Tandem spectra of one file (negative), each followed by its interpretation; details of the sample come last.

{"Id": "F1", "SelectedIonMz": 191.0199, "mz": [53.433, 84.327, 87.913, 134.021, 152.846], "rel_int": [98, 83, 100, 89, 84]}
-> Ion formula probably C6H7O7-. Much of the strong signal is not assigned to this ion. Observed at 3.9 min. Collision energy 30.

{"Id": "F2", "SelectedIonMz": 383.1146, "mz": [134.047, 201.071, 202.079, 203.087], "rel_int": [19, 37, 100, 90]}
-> Small ions: 134.047 C5H4N5-. Commonly read as 134.047 (deprotonated adenine), though other structures fit. Tentative formulas, best first: C22H15N4O3-, score 0.31; C21H19O7-, score 0.26. Observed at 4.0 min. Collision energy 50.

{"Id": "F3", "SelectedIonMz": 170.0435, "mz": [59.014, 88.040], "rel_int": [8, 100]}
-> Ion C5H9NNaO4-, likely [M-H+HCOONa]- of C4H9NO2; structure open. This ion alone may not settle the call. Observed at 4.0 min. Collision energy 40.
Annotated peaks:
88.040 C3H6NO2- (loss of C2H3NaO2)
59.014 C2H3O2-

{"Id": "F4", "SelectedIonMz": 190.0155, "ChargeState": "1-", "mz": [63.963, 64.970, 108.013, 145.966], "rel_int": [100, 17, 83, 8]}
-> Ion formula probably C4H7F3NO2S-. Observed at 4.0 min. Collision energy 40.
Possible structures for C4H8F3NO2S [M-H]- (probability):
2,2,2-trifluoro-N,N-dimethylethanesulfonamide, CN(C)S(=O)(=O)CC(F)(F)F: 11%
CN(C)S(=O)(=O)C(F)C(F)F (in silico): 7%
other: 82%
Annotated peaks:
108.013 C2H6NO2S- (loss of C2HF3)
64.970 HO2S-

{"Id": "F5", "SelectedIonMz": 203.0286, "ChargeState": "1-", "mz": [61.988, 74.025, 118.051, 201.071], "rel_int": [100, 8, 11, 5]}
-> Small ions: 74.025 C2H4NO2-. Observed at 4.0 min. Collision energy 40.

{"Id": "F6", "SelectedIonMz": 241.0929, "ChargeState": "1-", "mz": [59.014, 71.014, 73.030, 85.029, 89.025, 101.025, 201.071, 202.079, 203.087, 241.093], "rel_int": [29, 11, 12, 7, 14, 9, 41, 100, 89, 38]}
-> Ion formula probably C8H17O8-. Much of the strong signal is not assigned to this ion. Observed at 4.1 min. Collision energy 40.

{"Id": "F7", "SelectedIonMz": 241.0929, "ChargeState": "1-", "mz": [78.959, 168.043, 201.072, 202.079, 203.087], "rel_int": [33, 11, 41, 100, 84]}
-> Ion formula probably C8H17O8-. Much of the strong signal is not assigned to this ion. Observed at 4.1 min. Collision energy 50.

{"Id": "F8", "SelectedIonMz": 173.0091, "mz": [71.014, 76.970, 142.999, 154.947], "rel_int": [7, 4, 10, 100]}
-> Ion formula C6H5O6-; adduct and structure open. This scan alone may not settle the call. Much of the strong signal is not assigned to this ion. The spectrum may be mixed. Observed at 4.1 min. Collision energy 40.

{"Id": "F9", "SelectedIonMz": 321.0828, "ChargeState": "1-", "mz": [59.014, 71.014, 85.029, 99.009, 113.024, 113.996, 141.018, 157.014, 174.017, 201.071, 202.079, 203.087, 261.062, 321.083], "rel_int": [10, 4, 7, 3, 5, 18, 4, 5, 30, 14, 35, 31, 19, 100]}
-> Ion formula probably C12H17O10-. The call may need more than this one scan. Observed at 4.2 min. Collision energy 40.
Annotated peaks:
321.083 C12H17O10- (precursor)
261.062 C10H13O8- (loss of C2H4O2)
174.017 C6H6O6-•
157.014 C6H5O5-
113.996 C4H2O4-•
113.024 C5H5O3-
99.009 C4H3O3-
85.029 C4H5O2-
71.014 C3H3O2-
59.014 C2H3O2-

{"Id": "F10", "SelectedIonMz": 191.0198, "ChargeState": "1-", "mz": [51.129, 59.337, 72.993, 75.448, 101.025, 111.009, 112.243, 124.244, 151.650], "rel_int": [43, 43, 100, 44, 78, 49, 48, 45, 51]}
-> Ion C6H7O7-, likely [M-H]- of C6H8O7; structure open. Much of the strong signal is not assigned to this ion. Observed at 4.2 min. Collision energy 30.

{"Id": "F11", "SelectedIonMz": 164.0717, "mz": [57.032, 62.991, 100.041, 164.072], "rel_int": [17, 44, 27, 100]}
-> Ion C9H10NO2-, likely [M-H]- of C9H11NO2; structure open. The spectrum may be mixed. Observed at 4.2 min. Collision energy 10.

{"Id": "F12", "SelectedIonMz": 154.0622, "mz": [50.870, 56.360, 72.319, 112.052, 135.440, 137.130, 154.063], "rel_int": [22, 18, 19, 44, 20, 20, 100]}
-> Ion formula C6H8N3O2-; adduct and structure open. This scan alone may not settle the call. Observed at 4.2 min. Collision energy 30.

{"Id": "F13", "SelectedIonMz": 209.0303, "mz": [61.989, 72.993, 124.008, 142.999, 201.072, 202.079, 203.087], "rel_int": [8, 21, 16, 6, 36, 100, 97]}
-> Ion formula C6H9O8-; adduct and structure open. Much of the strong signal is not assigned to this ion. The spectrum may be mixed. Observed at 4.2 min. Collision energy 40.

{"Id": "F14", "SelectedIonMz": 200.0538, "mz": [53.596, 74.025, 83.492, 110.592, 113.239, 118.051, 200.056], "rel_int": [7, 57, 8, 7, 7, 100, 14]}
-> Ion formula C6H11NNaO5-; adduct and structure open. This ion alone may not settle the call. Observed at 4.2 min. Collision energy 40.
Annotated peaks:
200.056 C6H11NNaO5- (precursor)
118.051 C4H8NO3- (loss of C2H3NaO2)
74.025 C2H4NO2-

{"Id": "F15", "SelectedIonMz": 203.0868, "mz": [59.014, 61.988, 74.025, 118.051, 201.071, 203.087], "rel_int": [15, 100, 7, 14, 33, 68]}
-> Ion formula probably C16H11-. This scan alone may not settle the call. The spectrum may be mixed. Observed at 4.2 min. Collision energy 40.

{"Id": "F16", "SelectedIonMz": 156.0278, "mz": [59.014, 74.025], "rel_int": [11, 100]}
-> Ion formula probably C4H7NNaO4-. This ion alone may not settle the call. Observed at 4.3 min. Collision energy 40.
Annotated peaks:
74.025 C2H4NO2- (loss of C2H3NaO2)
59.014 C2H3O2- (loss of C2H4NNaO2)

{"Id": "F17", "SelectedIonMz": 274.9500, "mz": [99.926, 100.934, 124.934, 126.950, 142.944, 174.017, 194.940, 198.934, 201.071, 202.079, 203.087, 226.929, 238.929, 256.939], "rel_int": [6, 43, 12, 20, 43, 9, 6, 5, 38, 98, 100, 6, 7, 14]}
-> Likely inorganic or metal-containing ion. Observed at 4.3 min. Collision energy 40.

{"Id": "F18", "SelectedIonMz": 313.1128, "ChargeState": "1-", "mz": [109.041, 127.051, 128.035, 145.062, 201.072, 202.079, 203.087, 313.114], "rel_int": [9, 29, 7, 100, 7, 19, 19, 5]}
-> Small ions: 145.062 C5H9N2O3-, 128.035 C5H6NO3-, 127.051 C5H7N2O2-, 109.041 C5H5N2O-. Observed at 4.3 min. Collision energy 40.

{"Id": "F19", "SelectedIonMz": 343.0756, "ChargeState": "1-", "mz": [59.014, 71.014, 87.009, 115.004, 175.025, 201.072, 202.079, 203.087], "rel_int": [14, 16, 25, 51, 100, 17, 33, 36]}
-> Small ions: 115.004 C4H3O4-, 87.009 C3H3O3-, 71.014 C3H3O2-, 59.014 C2H3O2-. Observed at 4.3 min. Collision energy 40.

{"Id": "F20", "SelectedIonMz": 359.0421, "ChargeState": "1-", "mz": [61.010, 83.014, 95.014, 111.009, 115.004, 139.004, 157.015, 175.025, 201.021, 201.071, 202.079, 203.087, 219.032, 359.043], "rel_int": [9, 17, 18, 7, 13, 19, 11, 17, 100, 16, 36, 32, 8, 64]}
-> Small ions: 157.015 C6H5O5-, 115.004 C4H3O4-, 111.009 C5H3O3-, 95.014 C5H3O2-, 83.014 C4H3O2-. Observed at 4.3 min. Collision energy 40.

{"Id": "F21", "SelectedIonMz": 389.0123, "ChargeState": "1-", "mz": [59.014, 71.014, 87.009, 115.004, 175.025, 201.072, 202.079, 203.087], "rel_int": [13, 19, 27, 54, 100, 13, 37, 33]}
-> Small ions: 115.004 C4H3O4-, 87.009 C3H3O3-, 71.014 C3H3O2-, 59.014 C2H3O2-. Observed at 4.3 min. Collision energy 40.

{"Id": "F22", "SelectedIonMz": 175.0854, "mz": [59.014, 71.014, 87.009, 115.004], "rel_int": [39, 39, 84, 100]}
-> Unassigned. Observed at 4.3 min. Collision energy 40.

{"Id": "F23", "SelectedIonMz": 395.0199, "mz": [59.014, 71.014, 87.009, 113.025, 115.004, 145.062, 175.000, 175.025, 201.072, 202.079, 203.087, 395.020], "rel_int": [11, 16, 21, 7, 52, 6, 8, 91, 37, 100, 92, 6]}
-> Small ions: 145.062 C5H9N2O3-, 115.004 C4H3O4-, 113.025 C5H5O3-, 87.009 C3H3O3-, 71.014 C3H3O2-, 59.014 C2H3O2-. Observed at 4.3 min. Collision energy 40.

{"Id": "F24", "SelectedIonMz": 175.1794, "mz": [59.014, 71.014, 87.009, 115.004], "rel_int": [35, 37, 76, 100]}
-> Unassigned. The spectrum may be mixed. Observed at 4.4 min. Collision energy 40.

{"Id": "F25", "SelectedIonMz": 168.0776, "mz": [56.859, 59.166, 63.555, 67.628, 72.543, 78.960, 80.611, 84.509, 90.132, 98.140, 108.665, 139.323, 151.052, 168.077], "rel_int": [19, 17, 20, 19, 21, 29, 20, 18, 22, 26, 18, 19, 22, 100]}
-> Ion formula probably C7H10N3O2-. Much of the strong signal is not assigned to this ion. Observed at 4.4 min. Collision energy 30.

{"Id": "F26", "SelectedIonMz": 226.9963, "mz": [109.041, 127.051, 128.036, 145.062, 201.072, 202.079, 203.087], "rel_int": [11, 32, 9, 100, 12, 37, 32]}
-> Ion formula C6H8ClO7-; adduct and structure open. This ion alone may not settle the call. Much of the strong signal is not assigned to this ion. The spectrum may be mixed. Observed at 4.4 min. Collision energy 40.

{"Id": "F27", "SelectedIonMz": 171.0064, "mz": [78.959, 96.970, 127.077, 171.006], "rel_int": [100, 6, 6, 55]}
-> Ion formula probably C3H8O6P-. This scan alone may not settle the call. Observed at 4.4 min. Collision energy 20.
Annotated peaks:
171.006 C3H8O6P- (precursor)
96.970 H2O4P- (loss of C3H6O2)
78.959 O3P- (loss of C3H8O3)

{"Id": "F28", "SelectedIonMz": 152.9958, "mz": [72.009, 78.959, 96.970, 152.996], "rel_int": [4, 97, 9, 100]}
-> Likely inorganic or metal-containing ion. Observed at 4.4 min. Collision energy 40.

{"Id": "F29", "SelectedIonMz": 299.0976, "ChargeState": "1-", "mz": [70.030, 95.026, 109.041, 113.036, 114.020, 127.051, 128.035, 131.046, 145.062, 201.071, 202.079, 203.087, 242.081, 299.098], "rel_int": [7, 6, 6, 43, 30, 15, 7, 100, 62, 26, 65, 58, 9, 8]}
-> Small ions: 145.062 C5H9N2O3-, 128.035 C5H6NO3-, 127.051 C5H7N2O2-, 114.020 C4H4NO3-, 113.036 C4H5N2O2-, 109.041 C5H5N2O-, 95.026 C4H3N2O-, 70.030 C3H4NO-. Observed at 4.4 min. Collision energy 40.

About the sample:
Acquired on: Thermo Orbitrap Exploris 120
Run type: pooled QC
Run details: material: Colon; chromatography: HILIC; Premier ZHILIC column (2.1 × 100 mm, 1.7 μm)
Data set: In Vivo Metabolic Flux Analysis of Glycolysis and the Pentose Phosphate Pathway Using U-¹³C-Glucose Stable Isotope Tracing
